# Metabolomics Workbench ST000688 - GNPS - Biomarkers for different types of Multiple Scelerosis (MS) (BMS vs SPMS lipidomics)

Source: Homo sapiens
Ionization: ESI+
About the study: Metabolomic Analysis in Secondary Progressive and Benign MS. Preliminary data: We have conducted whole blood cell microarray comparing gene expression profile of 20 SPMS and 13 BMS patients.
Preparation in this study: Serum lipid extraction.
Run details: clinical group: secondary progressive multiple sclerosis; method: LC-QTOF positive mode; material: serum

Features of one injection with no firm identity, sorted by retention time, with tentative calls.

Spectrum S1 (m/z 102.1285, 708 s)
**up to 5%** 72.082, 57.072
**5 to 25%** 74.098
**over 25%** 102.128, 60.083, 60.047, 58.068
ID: Best ion formula, uncertain: C6H16N+. Some main peaks are unassigned, so the spectrum may be mixed.

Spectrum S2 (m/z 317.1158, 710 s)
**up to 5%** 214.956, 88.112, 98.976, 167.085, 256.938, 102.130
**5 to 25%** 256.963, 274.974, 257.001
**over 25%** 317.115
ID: Fragments with one fitting formula: 88.112 C5H14N+.

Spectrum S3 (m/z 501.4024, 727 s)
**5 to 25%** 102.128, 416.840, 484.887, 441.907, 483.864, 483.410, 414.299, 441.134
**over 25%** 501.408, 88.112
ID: Fragments with one fitting formula: 102.128 C6H16N+, 88.112 C5H14N+.

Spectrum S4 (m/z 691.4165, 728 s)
**up to 5%** 369.351, 370.355, 631.103
**over 25%** 413.266, 301.140 [C16H22NaO4+], 691.417 [C40H60NaO8+ precursor]
ID: Best ion formula, uncertain: C40H60NaO8+.
